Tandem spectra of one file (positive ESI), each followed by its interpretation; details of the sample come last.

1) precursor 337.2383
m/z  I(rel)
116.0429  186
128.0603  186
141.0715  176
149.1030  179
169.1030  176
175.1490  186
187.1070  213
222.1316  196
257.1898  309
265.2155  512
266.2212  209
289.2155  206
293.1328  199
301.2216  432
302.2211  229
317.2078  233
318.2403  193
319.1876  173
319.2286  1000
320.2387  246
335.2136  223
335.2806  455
Losses from the precursor: H2O to 319.2286. Formula: undetermined. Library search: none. Observed at 292 s.

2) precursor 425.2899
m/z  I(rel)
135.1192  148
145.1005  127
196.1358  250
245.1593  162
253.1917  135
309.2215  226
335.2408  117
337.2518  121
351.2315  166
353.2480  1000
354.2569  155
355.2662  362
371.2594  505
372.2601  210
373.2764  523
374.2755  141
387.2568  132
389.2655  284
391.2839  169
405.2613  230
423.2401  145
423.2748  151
Likely formula C24H40O6 ([M+H]+, ion C24H41O6+). Observed at 293 s.

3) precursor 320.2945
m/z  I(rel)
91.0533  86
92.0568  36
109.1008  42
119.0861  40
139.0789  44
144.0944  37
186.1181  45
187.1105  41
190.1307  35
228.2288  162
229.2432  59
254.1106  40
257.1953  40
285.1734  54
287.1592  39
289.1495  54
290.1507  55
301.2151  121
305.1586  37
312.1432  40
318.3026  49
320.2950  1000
Best ion formula, uncertain: C21H38NO+. Observed at 294 s.

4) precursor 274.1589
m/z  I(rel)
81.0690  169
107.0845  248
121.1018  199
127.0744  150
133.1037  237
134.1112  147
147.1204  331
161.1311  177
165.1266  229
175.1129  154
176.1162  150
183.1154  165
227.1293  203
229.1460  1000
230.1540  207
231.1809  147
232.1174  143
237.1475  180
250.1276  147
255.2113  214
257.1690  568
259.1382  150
Small ions: 121.1018 C9H13+. Formula: undetermined. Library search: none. Observed at 294 s.

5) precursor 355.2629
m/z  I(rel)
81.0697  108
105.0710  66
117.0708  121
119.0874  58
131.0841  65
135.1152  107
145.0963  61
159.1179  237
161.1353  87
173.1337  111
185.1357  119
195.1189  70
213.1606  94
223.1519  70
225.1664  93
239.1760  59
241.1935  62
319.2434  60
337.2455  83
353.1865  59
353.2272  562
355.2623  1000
Composition C24H35O2+; not identified further. Observed at 295 s.

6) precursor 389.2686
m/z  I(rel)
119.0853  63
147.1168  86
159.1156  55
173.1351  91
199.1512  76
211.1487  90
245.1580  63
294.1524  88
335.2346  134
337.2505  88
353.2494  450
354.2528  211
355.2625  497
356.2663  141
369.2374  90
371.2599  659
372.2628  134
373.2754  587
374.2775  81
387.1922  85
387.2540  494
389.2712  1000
Composition C24H37O4+; not identified further. Observed at 296 s.

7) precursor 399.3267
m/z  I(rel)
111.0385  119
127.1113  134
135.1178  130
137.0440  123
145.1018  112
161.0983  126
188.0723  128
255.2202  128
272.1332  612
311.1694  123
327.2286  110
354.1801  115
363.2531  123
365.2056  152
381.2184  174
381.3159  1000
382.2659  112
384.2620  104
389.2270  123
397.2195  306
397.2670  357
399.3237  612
Composition C27H43O2+; not identified further. Much of the strong signal is not assigned to this ion. Observed at 297 s.

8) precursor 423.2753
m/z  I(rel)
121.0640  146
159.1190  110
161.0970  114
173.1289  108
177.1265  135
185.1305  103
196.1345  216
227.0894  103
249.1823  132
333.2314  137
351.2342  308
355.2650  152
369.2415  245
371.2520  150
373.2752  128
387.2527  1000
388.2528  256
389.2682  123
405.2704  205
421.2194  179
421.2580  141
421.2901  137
Best ion formula, uncertain: C24H39O6+. Observed at 297 s.

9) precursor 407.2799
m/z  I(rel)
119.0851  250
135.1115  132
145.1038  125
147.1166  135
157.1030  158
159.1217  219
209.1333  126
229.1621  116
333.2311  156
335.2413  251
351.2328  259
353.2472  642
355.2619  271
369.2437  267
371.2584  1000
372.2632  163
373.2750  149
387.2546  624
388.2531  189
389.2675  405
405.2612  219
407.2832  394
Likely formula C24H38O5 ([M+H]+, ion C24H39O5+). Observed at 298 s.

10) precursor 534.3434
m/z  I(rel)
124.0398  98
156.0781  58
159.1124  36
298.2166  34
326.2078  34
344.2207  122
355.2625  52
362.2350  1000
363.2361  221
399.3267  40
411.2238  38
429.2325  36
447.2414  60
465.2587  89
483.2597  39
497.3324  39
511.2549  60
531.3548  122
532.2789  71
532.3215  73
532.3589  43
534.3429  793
Best ion formula, uncertain: C30H48NO7+. Another ion of the same compound would help confirm this. Estimated probability 0.56. Observed at 298 s.
Peaks:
534.3429 precursor
447.2414 C25H35O7+ loss of C5H13N
362.2350 C21H32NO4+
355.2625 C24H35O2+

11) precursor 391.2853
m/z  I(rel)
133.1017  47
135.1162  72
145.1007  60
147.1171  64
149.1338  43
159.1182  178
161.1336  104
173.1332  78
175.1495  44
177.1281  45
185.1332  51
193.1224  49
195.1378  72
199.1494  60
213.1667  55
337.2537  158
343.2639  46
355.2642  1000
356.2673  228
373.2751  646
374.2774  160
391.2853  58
Likely cholic acid, CC(CCC(=O)O)C1CCC2C3C(O)CC4CC(O)CCC4(C)C3CC(O)C12C or a close isomer (C24H40O5, [M+H-H2O]+). Estimated probability 0.76. Observed at 299 s.
Peaks:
391.2853 precursor
373.2751 C24H37O3+ loss of H2O
355.2642 C24H35O2+ loss of 2 H2O
343.2639 C23H35O2+ loss of CH4O2
337.2537 C24H33O+ loss of 3 H2O
199.1494 C15H19+
195.1378 C12H19O2+
193.1224 C12H17O2+
185.1332 C14H17+
177.1281 C12H17O+
175.1495 C13H19+
173.1332 C13H17+
161.1336 C12H17+
159.1182 C12H15+
149.1338 C11H17+
147.1171 C11H15+
145.1007 C11H13+
135.1162 C10H15+
133.1017 C10H13+
Chance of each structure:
0.36 cholic acid, CC(CCC(=O)O)C1CCC2C3C(O)CC4CC(O)CCC4(C)C3CC(O)C12C as [M+H-H2O]+
0.04 CC(CCC(=O)O)C1CCC2C3CCC4CC(O)CCC4(C)C34OC4CC12C as [M+H]+
0.04 3beta-Hydroxy-11-oxo-5beta-cholan-24-oic Acid, CC(CCC(=O)O)C1CCC2C3CCC4CC(O)CCC4(C)C3C(=O)CC12C as [M+H]+
0.04 CC(CCC(=O)O)C1CCC2C3C(O)CC4CC(O)CCC4(C)C3C(O)CC12C as [M+H-H2O]+
0.04 3alpha,12alpha,15alpha-Trihydroxy-5beta-cholan-24-oic Acid, CC(CCC(=O)O)C1CC(O)C2C3CCC4CC(O)CCC4(C)C3CC(O)C12C as [M+H-H2O]+
0.48 something else

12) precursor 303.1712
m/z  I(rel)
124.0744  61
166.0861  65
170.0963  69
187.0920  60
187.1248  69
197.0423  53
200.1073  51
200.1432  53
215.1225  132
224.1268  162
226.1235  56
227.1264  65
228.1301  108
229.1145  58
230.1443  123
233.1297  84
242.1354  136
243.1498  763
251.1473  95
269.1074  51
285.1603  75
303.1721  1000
Likely formula C17H22N2O3 ([M+H]+, ion C17H23N2O3+). Estimated probability 0.84. Observed at 300 s.
Peaks:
303.1721 precursor
285.1603 C17H21N2O2+ loss of H2O
243.1498 C15H19N2O+ loss of C2H4O2
233.1297 C13H17N2O2+ loss of C4H6O
226.1235 C15H16NO+ loss of C2H7NO2
200.1432 C14H18N+
200.1073 C13H14NO+
187.1248 C12H15N2+
170.0963 C12H12N+
166.0861 C9H12NO2+

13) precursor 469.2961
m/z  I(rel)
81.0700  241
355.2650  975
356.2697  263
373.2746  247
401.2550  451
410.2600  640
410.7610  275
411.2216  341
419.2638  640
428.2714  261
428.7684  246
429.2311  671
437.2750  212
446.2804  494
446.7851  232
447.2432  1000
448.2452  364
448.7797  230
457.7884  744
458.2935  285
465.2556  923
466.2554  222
Best ion formula, uncertain: C27H42NaO5+. Another ion of the same compound would help confirm this. Much of the strong signal is not assigned to this ion. Observed at 303 s.

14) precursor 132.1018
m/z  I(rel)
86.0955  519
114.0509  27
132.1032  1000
Likely formula C6H13NO2 ([M+H]+, ion C6H14NO2+). Likely class: Carboxylic acids and derivatives. This scan alone may not settle the call. Estimated probability 0.87. Observed at 303 s.
Peaks:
132.1032 precursor
86.0955 C5H12N+ loss of CH2O2
Chance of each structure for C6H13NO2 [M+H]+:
0.37 Leucine, CC(C)CC(N)C(=O)O
0.08 Isoleucine, CCC(C)C(N)C(=O)O
0.55 something else

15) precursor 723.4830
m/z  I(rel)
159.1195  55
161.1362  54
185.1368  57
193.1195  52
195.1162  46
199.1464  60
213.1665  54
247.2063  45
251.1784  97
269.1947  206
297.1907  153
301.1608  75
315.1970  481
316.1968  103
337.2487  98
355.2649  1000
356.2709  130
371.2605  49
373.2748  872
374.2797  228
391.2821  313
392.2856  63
Best ion formula, uncertain: C42H68NaO8+. This scan alone may not settle the call. Estimated probability 0.68. Observed at 305 s.
Peaks:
391.2821 C22H40NaO4+
371.2605 C24H35O3+
355.2649 C24H35O2+
337.2487 C22H34NaO+
315.1970 C20H27O3+
297.1907 C13H29O7+
247.2063 C17H27O+
193.1195 C10H18NaO2+

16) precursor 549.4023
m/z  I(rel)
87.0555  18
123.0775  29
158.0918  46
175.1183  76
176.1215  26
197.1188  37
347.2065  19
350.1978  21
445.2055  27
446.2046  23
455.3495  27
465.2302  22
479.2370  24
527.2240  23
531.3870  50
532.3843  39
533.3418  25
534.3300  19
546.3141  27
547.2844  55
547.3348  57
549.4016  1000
Best ion formula, uncertain: C30H53N4O5+. Observed at 306 s.

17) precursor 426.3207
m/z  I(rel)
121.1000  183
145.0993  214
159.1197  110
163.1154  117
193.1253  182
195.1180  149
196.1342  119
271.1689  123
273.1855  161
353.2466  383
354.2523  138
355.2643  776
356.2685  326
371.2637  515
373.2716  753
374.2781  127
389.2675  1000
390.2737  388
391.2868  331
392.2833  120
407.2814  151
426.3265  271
Composition C24H44NO5+; not identified further. This scan alone may not settle the call. Observed at 316 s.

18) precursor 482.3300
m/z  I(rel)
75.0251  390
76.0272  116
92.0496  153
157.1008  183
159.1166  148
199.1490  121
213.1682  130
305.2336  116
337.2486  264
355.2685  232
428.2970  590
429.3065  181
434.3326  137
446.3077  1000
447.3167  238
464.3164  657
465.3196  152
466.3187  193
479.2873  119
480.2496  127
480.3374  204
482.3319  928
Tentatively CSCCNC(=O)CCC(C)C1CCC2C3C(O)CC4CC(O)CCC4(C)C3CC(O)C12C or a related isomer (C27H47NO4S, [M+H]+). This scan alone may not settle the call. Estimated probability 0.52. Observed at 318 s.
Peaks:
482.3319 precursor
447.3167 C27H45NO2S+•
446.3077 C27H44NO2S+ loss of 2 H2O
429.3065 C24H45O4S+ loss of C3H3N
355.2685 C21H39O2S+
305.2336 C19H31NO2+•
213.1682 C13H25S+
199.1490 C15H19+
159.1166 C12H15+
157.1008 C12H13+
92.0496 C6H6N+
Chance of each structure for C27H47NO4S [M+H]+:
0.37 CSCCNC(=O)CCC(C)C1CCC2C3C(O)CC4CC(O)CCC4(C)C3CC(O)C12C
0.11 CSCCNC(=O)CCC(C)C1CCC2C3C(O)C(O)C4CC(O)CCC4(C)C3CCC12C
0.52 something else

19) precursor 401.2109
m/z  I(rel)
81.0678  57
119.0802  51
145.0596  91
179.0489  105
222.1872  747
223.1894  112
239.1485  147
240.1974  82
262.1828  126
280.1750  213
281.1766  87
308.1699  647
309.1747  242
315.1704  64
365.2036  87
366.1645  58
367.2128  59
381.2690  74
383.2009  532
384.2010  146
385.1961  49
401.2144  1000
Likely formula C19H32N2O5S ([M+H]+, ion C19H33N2O5S+). Estimated probability 0.78. Observed at 320 s.
Peaks:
401.2144 precursor
383.2009 C19H31N2O4S+ loss of H2O
315.1704 C18H23N2O3+ loss of CH10O2S
308.1699 C17H26NO2S+ loss of C2H7NO3
280.1750 C16H26NOS+
240.1974 C14H26NO2+
239.1485 C14H23OS+
222.1872 C14H24NO+

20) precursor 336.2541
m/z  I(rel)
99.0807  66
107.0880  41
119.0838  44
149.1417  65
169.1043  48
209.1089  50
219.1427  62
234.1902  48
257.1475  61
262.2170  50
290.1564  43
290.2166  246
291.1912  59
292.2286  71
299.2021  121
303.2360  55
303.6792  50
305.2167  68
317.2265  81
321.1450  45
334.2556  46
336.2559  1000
Best ion formula, uncertain: C20H34NO3+. Observed at 321 s.

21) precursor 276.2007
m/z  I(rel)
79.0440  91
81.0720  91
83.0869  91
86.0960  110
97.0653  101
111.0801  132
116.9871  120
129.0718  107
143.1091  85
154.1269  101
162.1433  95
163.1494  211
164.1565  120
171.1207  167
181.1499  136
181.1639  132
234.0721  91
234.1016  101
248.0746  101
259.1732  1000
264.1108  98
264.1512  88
Best ion formula, uncertain: C14H30NO2S+. This scan alone may not settle the call. Estimated probability 0.69. Observed at 322 s.
Peaks:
259.1732 C14H27O2S+ loss of NH3
171.1207 C10H19S+
163.1494 C12H19+
111.0801 C7H11O+
97.0653 C6H9O+
86.0960 C5H12N+
83.0869 C6H11+

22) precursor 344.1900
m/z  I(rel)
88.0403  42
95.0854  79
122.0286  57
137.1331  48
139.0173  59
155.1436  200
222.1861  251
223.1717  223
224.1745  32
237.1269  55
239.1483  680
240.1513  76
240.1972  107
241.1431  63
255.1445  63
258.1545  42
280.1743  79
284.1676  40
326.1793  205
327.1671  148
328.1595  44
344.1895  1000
Likely formula C17H29NO4S ([M+H]+, ion C17H30NO4S+). Estimated probability 0.80. Observed at 324 s.
Peaks:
344.1895 precursor
328.1595 C16H26NO4S+ loss of CH4
326.1793 C17H28NO3S+ loss of H2O
284.1676 C15H26NO2S+ loss of C2H4O2
280.1743 C16H26NOS+ loss of CH2O2 + H2O
258.1545 C13H24NO2S+ loss of C4H6O2
241.1431 C13H21O4+
240.1972 C14H26NO2+
239.1483 C14H23OS+
223.1717 C14H23O2+
222.1861 C14H24NO+
155.1436 C10H19O+
137.1331 C10H17+
122.0286 C3H8NO2S+
95.0854 C7H11+
88.0403 C3H6NO2+

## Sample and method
Organism or sample type: Mus musculus
Instrument: maXis
Method: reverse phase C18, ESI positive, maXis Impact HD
Treatment: high-fat diet
Strain: C57Bl/6
Extract: ethanol-water (9:1)
Antibiotics: none
Time: 11 months
Genotype: Cd8a knockout
Health: NASH, HCC, CD8KO
Material: feces
Project: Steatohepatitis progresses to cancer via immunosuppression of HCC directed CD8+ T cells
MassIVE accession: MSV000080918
